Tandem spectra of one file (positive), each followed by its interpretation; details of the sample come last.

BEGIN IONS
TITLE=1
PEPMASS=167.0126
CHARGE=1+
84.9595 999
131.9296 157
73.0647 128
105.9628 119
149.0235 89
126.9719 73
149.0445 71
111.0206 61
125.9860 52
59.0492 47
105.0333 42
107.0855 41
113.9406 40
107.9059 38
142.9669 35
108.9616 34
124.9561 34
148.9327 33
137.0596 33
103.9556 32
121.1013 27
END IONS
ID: No annotation. Elutes at 2.3 min.

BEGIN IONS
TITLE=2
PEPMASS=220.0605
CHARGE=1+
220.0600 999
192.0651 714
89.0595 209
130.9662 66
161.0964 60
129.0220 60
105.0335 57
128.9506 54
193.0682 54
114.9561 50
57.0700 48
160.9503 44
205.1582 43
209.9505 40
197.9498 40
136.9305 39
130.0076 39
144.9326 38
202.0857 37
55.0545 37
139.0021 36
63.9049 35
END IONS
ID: Likely formula C11H9NO4 ([M+H]+, ion C11H10NO4+). Class: Quinolines and derivatives. This scan alone may not settle the call. Elutes at 2.4 min.
Fragment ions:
105.0335: C7H5O+
192.0651: C10H10NO3+
220.0600: precursor
Ranked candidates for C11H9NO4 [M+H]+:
4-hydroxy-8-methoxyquinoline-2-carboxylic acid, COc1cccc2c(O)cc(C(=O)O)nc12: 0.50
not listed: 0.50

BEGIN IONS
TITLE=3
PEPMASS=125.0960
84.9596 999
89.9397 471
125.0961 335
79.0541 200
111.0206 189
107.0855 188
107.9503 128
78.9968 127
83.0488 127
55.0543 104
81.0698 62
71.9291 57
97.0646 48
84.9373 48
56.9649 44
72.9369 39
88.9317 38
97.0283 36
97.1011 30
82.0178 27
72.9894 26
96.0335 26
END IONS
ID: Composition C8H13O+; not identified further. Much of the strong signal is not assigned to this ion. Elutes at 2.5 min.

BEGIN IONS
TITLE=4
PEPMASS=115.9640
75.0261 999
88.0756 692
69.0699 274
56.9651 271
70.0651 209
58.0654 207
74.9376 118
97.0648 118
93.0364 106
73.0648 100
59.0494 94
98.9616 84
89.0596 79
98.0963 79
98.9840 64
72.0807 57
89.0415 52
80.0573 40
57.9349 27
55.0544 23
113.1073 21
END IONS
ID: Unknown. Elutes at 2.5 min.

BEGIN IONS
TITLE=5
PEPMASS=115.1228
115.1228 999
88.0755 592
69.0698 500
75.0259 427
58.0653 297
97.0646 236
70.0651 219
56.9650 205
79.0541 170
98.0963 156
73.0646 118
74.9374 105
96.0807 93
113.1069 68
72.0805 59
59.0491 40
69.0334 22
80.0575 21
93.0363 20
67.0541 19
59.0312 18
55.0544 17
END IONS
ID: Composition C6H15N2+; not identified further. Elutes at 2.6 min.

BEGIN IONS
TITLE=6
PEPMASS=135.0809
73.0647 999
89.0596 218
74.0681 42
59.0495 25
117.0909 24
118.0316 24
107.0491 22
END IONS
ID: Composition C9H11O+; not identified further. Elutes at 2.3 min.

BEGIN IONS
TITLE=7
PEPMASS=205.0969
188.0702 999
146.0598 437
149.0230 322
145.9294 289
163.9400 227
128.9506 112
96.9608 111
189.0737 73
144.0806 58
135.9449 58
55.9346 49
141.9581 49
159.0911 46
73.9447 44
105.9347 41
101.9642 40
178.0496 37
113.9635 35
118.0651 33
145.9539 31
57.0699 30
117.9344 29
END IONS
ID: Likely formula C11H12N2O2 ([M+H]+, ion C11H13N2O2+). Elutes at 2.8 min.
Fragment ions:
144.0806: C10H10N+
146.0598: C9H8NO+
159.0911: C10H11N2+
188.0702: C11H10NO2+
Ranked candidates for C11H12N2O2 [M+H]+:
2-(1H-indol-3-ylmethylamino)acetic acid, O=C(O)CNCc1c[nH]c2ccccc12: 0.15
Tryptophan, NC(Cc1c[nH]c2ccccc12)C(=O)O: 0.09
not listed: 0.76

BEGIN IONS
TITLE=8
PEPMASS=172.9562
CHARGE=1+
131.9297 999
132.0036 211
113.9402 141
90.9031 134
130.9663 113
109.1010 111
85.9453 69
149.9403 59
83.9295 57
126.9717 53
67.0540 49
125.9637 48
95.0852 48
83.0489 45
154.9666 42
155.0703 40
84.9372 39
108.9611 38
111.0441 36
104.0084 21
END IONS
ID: Reads as inorganic or metal-containing ion. Elutes at 2.3 min.

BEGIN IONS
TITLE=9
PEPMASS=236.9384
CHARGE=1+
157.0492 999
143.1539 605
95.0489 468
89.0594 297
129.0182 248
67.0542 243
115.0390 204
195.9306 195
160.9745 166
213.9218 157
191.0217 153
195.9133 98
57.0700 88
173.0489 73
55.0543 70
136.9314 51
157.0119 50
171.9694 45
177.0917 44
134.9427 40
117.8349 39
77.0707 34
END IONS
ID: No confident match or formula. Elutes at 2.9 min.

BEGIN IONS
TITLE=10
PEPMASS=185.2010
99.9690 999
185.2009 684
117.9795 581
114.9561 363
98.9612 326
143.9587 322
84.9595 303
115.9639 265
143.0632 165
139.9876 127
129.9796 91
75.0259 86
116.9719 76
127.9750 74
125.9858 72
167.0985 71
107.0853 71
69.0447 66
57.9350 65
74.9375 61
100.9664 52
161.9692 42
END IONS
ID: Unknown. Elutes at 2.5 min.

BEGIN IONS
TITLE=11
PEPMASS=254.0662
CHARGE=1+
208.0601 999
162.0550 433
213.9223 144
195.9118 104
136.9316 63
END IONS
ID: Best ion formula, uncertain: C11H12NO6+. Elutes at 2.3 min.
Fragment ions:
162.0550: C9H8NO2+
208.0601: C10H10NO4+
Ranked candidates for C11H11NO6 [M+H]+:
2-[bis(carboxymethyl)amino]benzoic acid, O=C(O)CN(CC(=O)O)c1ccccc1C(=O)O: 0.28
not listed: 0.72

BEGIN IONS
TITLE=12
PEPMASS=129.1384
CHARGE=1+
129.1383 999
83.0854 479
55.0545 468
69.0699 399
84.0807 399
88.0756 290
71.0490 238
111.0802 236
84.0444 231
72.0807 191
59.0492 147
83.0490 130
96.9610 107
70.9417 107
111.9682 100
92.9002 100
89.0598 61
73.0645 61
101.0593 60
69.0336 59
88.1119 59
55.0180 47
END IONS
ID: Likely formula C7H16N2 ([M+H]+, ion C7H17N2+). Elutes at 2.4 min.
Fragment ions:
55.0545: C4H7+
69.0699: C5H9+
72.0807: C4H10N+
83.0854: C6H11+
84.0807: C5H10N+
88.1119: C5H14N+
129.1383: precursor

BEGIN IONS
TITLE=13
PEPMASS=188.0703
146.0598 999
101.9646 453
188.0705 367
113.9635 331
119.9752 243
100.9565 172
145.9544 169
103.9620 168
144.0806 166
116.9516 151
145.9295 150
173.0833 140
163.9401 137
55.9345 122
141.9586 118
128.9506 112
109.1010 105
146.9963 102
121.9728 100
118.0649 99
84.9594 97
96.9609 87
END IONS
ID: Composition C11H10NO2+; not identified further. This scan alone may not settle the call. Much of the strong signal is not assigned to this ion. Elutes at 2.8 min.

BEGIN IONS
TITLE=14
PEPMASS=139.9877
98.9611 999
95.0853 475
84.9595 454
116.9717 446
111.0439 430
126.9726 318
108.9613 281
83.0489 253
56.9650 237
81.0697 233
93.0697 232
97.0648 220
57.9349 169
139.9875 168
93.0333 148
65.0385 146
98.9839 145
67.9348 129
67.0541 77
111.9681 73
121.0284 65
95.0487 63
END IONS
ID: Reads as inorganic or metal-containing ion. This scan alone may not settle the call. Elutes at 2.5 min.

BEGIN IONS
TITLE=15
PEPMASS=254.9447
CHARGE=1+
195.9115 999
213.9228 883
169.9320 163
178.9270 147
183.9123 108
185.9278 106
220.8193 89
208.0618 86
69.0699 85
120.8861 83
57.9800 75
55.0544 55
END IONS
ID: Reads as inorganic or metal-containing ion. Elutes at 2.9 min.

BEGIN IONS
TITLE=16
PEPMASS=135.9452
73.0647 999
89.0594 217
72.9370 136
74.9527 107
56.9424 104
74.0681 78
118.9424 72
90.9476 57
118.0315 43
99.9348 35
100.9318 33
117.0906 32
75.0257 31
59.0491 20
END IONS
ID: Unassigned. Elutes at 2.3 min.

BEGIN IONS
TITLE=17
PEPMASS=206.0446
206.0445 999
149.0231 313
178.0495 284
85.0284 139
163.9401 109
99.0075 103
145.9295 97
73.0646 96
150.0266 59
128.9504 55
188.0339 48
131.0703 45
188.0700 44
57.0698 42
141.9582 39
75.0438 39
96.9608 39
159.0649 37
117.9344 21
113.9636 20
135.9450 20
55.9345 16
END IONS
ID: [M+H]+ of C10H7NO4; a weak lead is xanthurenic acid, O=C(O)c1cc(O)c2cccc(O)c2n1 or something close to it. Class: Quinolines and derivatives. This scan alone may not settle the call. Elutes at 2.3 min.
Fragment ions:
85.0284: C4H5O2+
99.0075: C4H3O3+
149.0231: C8H5O3+
178.0495: C9H8NO3+
188.0339: C10H6NO3+
206.0445: precursor
Ranked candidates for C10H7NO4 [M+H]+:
xanthurenic acid, O=C(O)c1cc(O)c2cccc(O)c2n1: 0.35
not listed: 0.65

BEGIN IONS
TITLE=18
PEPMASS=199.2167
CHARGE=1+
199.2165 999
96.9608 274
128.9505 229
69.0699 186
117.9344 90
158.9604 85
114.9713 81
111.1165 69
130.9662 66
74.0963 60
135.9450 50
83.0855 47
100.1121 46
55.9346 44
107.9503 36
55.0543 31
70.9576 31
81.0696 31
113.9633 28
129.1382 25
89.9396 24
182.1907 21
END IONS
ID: Likely formula C12H26N2 ([M+H]+, ion C12H27N2+). Elutes at 2.7 min.

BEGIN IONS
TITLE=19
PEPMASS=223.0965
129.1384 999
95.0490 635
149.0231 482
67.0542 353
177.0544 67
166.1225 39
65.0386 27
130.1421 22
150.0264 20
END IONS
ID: Likely Diethyl phthalate, CCOC(=O)c1ccccc1C(=O)OCC (C12H14O4, [M+H]+). Class: Benzene and substituted derivatives. Elutes at 2.5 min.
Fragment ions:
67.0542: C5H7+
95.0490: C6H7O+
149.0231: C8H5O3+
177.0544: C10H9O3+
Ranked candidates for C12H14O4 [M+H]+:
Diethyl phthalate, CCOC(=O)c1ccccc1C(=O)OCC: 0.75
not listed: 0.25

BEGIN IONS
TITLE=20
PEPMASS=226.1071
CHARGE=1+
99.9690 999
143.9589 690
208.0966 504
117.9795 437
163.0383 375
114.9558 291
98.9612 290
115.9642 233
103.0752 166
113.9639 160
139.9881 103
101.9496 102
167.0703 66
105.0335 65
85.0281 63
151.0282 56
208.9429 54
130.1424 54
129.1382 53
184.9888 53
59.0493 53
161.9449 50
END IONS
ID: Composition C11H16NO4+; not identified further. This scan alone may not settle the call. Much of the strong signal is not assigned to this ion. Elutes at 2.7 min.

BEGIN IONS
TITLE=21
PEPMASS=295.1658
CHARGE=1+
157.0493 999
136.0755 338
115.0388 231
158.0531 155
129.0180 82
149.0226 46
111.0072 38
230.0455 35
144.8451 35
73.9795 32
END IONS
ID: Best ion formula, uncertain: C15H23N2O4+. Elutes at 2.7 min.
Fragment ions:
115.0388: C5H7O3+
129.0180: C5H5O4+
136.0755: C8H10NO+
149.0226: C8H5O3+
157.0493: C7H9O4+
Ranked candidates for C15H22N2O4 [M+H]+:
H-Tyr-Ile-OH, CCC(C)C(NC(=O)C(N)Cc1ccc(O)cc1)C(=O)O: 0.10
H-Tyr-Leu-OH, CC(C)CC(NC(=O)C(N)Cc1ccc(O)cc1)C(=O)O: 0.09
not listed: 0.81

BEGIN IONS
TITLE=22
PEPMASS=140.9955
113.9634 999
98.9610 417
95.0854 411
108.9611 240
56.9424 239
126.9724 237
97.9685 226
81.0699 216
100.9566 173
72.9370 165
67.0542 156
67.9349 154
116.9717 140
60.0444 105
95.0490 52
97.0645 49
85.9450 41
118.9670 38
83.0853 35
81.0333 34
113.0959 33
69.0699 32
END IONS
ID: Reads as inorganic or metal-containing ion. Elutes at 2.6 min.

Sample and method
Organisms in the study include: Aspergillaceae sp., Meruliaceae sp.
Instrument: Q Exactive Plus
Material: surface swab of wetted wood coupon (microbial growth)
Extract: ethanol swab extract
Method: reverse phase LC-MS/MS, Q Exactive Plus
Data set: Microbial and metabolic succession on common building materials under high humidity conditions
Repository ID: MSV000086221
